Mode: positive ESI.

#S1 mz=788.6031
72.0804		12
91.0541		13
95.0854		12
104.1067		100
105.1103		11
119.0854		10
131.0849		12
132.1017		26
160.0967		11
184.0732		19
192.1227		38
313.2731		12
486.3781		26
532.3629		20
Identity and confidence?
Low-mass fragments fit 160.0967 C7H14NO3+, 132.1017 C6H14NO2+, 131.0849 C10H11+, 119.0854 C9H11+, 104.1067 C5H14NO+, 95.0854 C7H11+, 91.0541 C7H7+, 72.0804 C4H10N+. Commonly read as 104.1067 (choline), though other structures fit. Retention time: 20.8 min.

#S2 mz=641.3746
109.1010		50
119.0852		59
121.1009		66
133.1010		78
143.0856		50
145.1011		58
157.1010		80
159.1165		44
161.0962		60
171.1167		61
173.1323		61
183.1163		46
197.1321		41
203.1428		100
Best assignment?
Formula candidates: C30H57O14+ 0.61. If right, neutral C30H56O14, [M+H]+. Under C30H57O14+: main product ions: 203.1428 C14H19O+, 197.1321 C15H17+, 183.1163 C14H15+, 173.1323 C13H17+, 171.1167 C13H15+, 161.0962 C11H13O+, 159.1165 C12H15+, 157.1010 C12H13+, 145.1011 C11H13+, 143.0856 C11H11+, 133.1010 C10H13+, 121.1009 C9H13+, 119.0852 C9H11+, 109.1010 C8H13+. Retention time: 20.9 min.

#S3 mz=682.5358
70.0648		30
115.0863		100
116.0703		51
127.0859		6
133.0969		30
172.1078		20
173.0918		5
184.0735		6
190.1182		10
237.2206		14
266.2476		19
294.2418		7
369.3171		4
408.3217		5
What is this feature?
Low-mass fragments fit 173.0918 C7H13N2O3+, 172.1078 C7H14N3O2+, 133.0969 C5H13N2O2+, 116.0703 C5H10NO2+, 115.0863 C5H11N2O+, 70.0648 C4H8N+. Commonly read as 70.0648 (proline immonium), though other structures fit. Retention time: 19.7 min.

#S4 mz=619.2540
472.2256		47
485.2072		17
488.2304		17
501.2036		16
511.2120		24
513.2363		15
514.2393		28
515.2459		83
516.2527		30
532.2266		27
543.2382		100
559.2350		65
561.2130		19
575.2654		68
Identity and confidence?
Neutral losses: CO2 to 575.2654. Formula candidates: C36H35N4O6+ 0.08. Retention time: 20.8 min.

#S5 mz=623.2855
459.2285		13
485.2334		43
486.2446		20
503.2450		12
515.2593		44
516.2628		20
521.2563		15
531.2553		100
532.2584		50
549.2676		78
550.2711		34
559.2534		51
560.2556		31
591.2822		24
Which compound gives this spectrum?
Best ion formula, uncertain: C36H39N4O6+. Retention time: 21.2 min.

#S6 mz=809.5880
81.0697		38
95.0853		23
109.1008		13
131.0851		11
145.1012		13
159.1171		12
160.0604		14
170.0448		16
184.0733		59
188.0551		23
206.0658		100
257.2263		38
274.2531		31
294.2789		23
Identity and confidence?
Low-mass fragments fit 170.0448 C7H8NO4+, 160.0604 C6H10NO4+, 159.1171 C12H15+, 145.1012 C11H13+, 131.0851 C10H11+, 109.1008 C8H13+, 95.0853 C7H11+, 81.0697 C6H9+. Retention time: 19.9 min.

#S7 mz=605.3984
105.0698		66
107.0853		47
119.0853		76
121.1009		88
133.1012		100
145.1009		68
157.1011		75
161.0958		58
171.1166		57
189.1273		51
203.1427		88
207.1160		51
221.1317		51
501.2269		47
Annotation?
Best ion formula, uncertain: C42H53O3+. Retention time: 20.8 min.
Peaks:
  105.0698 C8H9+
  107.0853 C8H11+
  119.0853 C9H11+
  121.1009 C9H13+
  133.1012 C10H13+
  145.1009 C11H13+
  157.1011 C12H13+
  161.0958 C11H13O+
  171.1166 C13H15+
  189.1273 C13H17O+
  203.1427 C14H19O+
  207.1160 C16H15+
  221.1317 C17H17+

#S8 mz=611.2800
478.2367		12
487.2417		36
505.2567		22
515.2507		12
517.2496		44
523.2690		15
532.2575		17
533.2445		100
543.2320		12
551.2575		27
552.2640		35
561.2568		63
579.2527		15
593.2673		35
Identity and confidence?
Neutral losses: CH4O to 579.2527, C2H4O2 to 551.2575. Retention time: 20.9 min.

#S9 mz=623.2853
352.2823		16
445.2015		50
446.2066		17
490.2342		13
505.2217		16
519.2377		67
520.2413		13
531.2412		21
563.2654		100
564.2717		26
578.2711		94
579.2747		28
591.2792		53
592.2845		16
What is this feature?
Best ion formula, uncertain: C36H39N4O6+. Retention time: 20.5 min.
Peaks:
  490.2342 C28H32N3O5+ loss of C8H7NO
  505.2217 C31H29N4O3+ loss of C5H10O3
  519.2377 C32H31N4O3+ loss of C4H8O3
  531.2412 C35H33NO4+•
  563.2654 C34H35N4O4+ loss of C2H4O2

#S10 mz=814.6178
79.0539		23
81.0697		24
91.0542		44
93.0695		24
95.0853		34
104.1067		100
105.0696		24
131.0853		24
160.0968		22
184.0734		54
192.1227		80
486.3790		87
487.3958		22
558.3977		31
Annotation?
Low-mass fragments fit 160.0968 C7H14NO3+, 131.0853 C10H11+, 105.0696 C8H9+, 104.1067 C5H14NO+, 95.0853 C7H11+, 93.0695 C7H9+, 91.0542 C7H7+, 81.0697 C6H9+, 79.0539 C6H7+. Commonly read as 104.1067 (choline), 91.0542 (benzyl or tropylium), though other structures fit. Retention time: 20.9 min.

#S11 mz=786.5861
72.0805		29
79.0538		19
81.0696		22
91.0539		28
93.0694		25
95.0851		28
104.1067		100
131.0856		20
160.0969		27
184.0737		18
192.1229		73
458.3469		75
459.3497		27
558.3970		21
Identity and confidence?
Best ion formula, uncertain: C47H80NO8+. Retention time: 20.6 min.
Peaks:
  72.0805 C4H10N+
  79.0538 C6H7+
  81.0696 C6H9+
  91.0539 C7H7+
  93.0694 C7H9+
  95.0851 C7H11+
  104.1067 C5H14NO+
  131.0856 C10H11+
  160.0969 C7H14NO3+
  184.0737 C9H12O4+•
  192.1229 C8H18NO4+
  458.3469 C25H48NO6+

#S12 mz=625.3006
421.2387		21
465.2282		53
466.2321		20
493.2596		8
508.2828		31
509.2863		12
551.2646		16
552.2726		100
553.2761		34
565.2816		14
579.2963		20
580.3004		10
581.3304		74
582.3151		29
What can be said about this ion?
C36H41N4O6+; most likely C36H40N4O6 as [M+H]+. No structure assigned. Likely class: Tetrapyrroles and derivatives. Retention time: 20.2 min.
Possible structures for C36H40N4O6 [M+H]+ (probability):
  0.08 C=CC1=C(C)C2=NC1=CC1=NC(=CC3=C(C)C(=C(O)O)C(=N3)C(CC(=O)OCC)=C3NC(=C2)C(C)C3CCC(=O)O)C(CC)=C1C
  0.06 CCC1=C(C)C2=CC3=C(C=CO)C(C)(O)C(=CC4=NC(=CC5=NC(=CC1=N2)C(C)=C5CCC(=O)OC)C(CCC(=O)OC)=C4C)N3
  0.86 something else
Peaks:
  421.2387 C28H29N4+
  493.2596 C31H33N4O2+ loss of C5H8O4
  551.2646 C33H35N4O4+ loss of C3H6O2
  552.2726 C35H38NO5+ loss of CH3N3O
  579.2963 C35H39N4O4+ loss of CH2O2

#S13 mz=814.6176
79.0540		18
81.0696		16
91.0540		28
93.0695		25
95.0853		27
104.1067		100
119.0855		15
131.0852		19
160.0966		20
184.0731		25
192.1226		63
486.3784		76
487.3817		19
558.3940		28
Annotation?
Low-mass fragments fit 160.0966 C7H14NO3+, 131.0852 C10H11+, 119.0855 C9H11+, 104.1067 C5H14NO+, 95.0853 C7H11+, 93.0695 C7H9+, 91.0540 C7H7+, 81.0696 C6H9+, 79.0540 C6H7+. Commonly read as 104.1067 (choline), 91.0540 (benzyl or tropylium), though other structures fit. Retention time: 21.1 min.

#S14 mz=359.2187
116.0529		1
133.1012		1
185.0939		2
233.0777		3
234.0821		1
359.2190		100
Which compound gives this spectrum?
C20H32NaO4+; most likely C20H32O4 as [M+Na]+. No structure assigned. Retention time: 20.5 min.
Peaks:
  133.1012 C10H13+
  185.0939 C11H14NaO+ loss of C9H18O3
  233.0777 C11H14NaO4+ loss of C9H18
  359.2190 C20H32NaO4+ precursor

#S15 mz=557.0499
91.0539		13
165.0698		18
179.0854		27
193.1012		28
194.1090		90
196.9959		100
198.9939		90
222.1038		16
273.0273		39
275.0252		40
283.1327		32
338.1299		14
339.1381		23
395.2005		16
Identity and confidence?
Low-mass fragments fit 91.0539 C7H7+. Retention time: 21.2 min.

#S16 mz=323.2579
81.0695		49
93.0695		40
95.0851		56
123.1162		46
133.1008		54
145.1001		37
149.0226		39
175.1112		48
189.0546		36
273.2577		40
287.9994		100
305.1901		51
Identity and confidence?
Best ion formula, uncertain: C20H35O3+. Retention time: 19.8 min.
Possible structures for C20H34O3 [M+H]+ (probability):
  0.11 Cyclooctatin, CC(C)C1CCC2(C)CC3C(CO)CC(O)C3C(C)(O)CC=C12
  0.08 CC1(C)C(O)CCC2(C)C3CCC4CC3(CCC12)CC4(O)CO
  0.08 CC1(C)CCCC2(C)C1CCC1(CO)C(O)CC(CO)=CCC21
  0.73 something else
Peaks:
  81.0695 C6H9+
  93.0695 C7H9+
  95.0851 C7H11+
  123.1162 C9H15+
  133.1008 C10H13+ loss of C10H22O3
  145.1001 C11H13+ loss of C9H22O3
  175.1112 C12H15O+ loss of C8H20O2

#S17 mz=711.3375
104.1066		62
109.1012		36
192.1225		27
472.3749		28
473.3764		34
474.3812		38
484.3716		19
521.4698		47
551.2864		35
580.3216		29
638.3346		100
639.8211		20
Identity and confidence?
Best ion formula, uncertain: C40H47N4O8+. This scan alone may not settle the call. Retention time: 20.7 min.
Peaks:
  104.1066 C5H14NO+
  109.1012 C8H13+
  192.1225 C8H18NO4+
  551.2864 C30H39N4O6+ loss of C10H8O2
  638.3346 C39H46N2O6+•

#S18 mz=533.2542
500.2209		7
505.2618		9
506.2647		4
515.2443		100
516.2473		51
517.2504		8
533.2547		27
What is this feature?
Best ion formula, uncertain: C33H33N4O3+. Retention time: 21.3 min.
Peaks:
  515.2443 C33H31N4O2+ loss of H2O
  533.2547 C33H33N4O3+ precursor

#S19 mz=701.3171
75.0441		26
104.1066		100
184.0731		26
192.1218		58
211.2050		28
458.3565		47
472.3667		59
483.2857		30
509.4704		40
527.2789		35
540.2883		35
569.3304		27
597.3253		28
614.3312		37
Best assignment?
Low-mass fragments fit 104.1066 C5H14NO+, 75.0441 C3H7O2+. Commonly read as 104.1066 (choline), though other structures fit. Retention time: 20.9 min.

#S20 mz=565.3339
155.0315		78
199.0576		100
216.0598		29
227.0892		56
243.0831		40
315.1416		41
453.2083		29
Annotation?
Best ion formula, uncertain: C29H50NaO9+. This scan alone may not settle the call. Retention time: 19.7 min.
Peaks:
  155.0315 C5H8NaO4+
  199.0576 C7H12NaO5+
  227.0892 C9H16NaO5+
  243.0831 C9H16NaO6+
  315.1416 C13H24NaO7+
  453.2083 C21H34NaO9+ loss of C8H16

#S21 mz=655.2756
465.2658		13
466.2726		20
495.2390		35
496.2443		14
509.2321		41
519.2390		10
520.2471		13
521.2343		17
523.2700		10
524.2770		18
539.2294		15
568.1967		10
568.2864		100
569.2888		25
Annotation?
Best ion formula, uncertain: C36H39N4O8+. This scan alone may not settle the call. Retention time: 19.9 min.
Peaks:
  466.2726 C32H36NO2+ loss of C4H3N3O6
  520.2471 C34H34NO4+ loss of C2H5N3O4
  521.2343 C35H29N4O+ loss of CH10O7
  539.2294 C31H31N4O5+ loss of C5H8O3
  568.1967 C33H30NO8+ loss of C3H9N3

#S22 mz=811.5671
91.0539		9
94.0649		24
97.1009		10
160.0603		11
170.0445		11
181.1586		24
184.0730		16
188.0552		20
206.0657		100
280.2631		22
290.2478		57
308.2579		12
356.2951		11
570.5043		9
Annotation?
Low-mass fragments fit 170.0445 C7H8NO4+, 160.0603 C6H10NO4+, 97.1009 C7H13+, 94.0649 C6H8N+, 91.0539 C7H7+. Retention time: 21.0 min.

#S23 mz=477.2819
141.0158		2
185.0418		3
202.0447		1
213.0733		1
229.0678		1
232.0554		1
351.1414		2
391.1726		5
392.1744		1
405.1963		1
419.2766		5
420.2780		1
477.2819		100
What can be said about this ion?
C25H42NaO7+; most likely C25H42O7 as [M+Na]+. No structure assigned. Likely class: Benzene and substituted derivatives. Retention time: 19.5 min.
Peaks:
  141.0158 C4H6NaO4+
  185.0418 C6H10NaO5+
  213.0733 C8H14NaO5+
  229.0678 C8H14NaO6+
  351.1414 C16H24NaO7+ loss of C9H18
  391.1726 C19H28NaO7+ loss of C6H14
  419.2766 C23H40NaO5+ loss of C2H2O2
  477.2819 C25H42NaO7+ precursor

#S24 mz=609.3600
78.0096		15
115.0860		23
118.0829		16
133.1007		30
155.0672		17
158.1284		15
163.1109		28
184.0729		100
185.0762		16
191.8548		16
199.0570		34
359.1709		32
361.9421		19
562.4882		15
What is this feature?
Low-mass fragments fit 158.1284 C7H16N3O+, 133.1007 C10H13+, 115.0860 C5H11N2O+. Retention time: 19.6 min.

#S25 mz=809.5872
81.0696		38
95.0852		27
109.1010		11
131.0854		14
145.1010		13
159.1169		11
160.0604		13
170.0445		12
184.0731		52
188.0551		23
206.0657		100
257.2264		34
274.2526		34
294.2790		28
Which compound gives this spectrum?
Low-mass fragments fit 160.0604 C6H10NO4+, 159.1169 C12H15+, 145.1010 C11H13+, 131.0854 C10H11+, 109.1010 C8H13+, 95.0852 C7H11+, 81.0696 C6H9+. Retention time: 20.1 min.

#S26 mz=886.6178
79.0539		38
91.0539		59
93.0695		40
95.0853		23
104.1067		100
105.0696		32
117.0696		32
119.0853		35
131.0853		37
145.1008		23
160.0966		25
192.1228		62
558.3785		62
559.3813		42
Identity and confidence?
Best ion formula, uncertain: C55H84NO8+. Retention time: 20.5 min.
Peaks:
  79.0539 C6H7+
  91.0539 C7H7+
  93.0695 C7H9+
  95.0853 C7H11+
  104.1067 C5H14NO+
  105.0696 C8H9+
  117.0696 C9H9+
  119.0853 C9H11+
  131.0853 C10H11+
  145.1008 C11H13+
  160.0966 C7H14NO3+
  192.1228 C8H18NO4+
  558.3785 C33H52NO6+

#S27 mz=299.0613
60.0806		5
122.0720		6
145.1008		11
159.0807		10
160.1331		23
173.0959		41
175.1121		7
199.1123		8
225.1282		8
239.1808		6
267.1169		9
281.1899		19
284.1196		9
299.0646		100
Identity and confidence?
Low-mass fragments fit 60.0806 C3H10N+. Retention time: 20.3 min.

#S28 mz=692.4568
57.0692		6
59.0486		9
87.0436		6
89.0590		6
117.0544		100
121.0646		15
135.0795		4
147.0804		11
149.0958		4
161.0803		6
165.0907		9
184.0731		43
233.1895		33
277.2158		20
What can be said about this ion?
Low-mass fragments fit 121.0646 C8H9O+, 117.0544 C5H9O3+, 89.0590 C4H9O2+, 87.0436 C4H7O2+, 59.0486 C3H7O+, 57.0692 C4H9+. Retention time: 19.5 min.

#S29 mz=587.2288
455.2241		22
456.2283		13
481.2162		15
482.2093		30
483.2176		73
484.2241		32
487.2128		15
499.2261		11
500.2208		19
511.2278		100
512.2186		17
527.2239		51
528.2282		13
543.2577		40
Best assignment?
Best ion formula, uncertain: C35H31N4O5+. This scan alone may not settle the call. Retention time: 21.3 min.

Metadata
Source given for the study: environmental samples
Instrument: Q Exactive
Preparation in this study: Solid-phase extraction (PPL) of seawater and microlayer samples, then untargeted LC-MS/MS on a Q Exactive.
Run details: setting: seaspray mesocosm; extract: solid-phase extraction (PPL); material: total organic matter
Study: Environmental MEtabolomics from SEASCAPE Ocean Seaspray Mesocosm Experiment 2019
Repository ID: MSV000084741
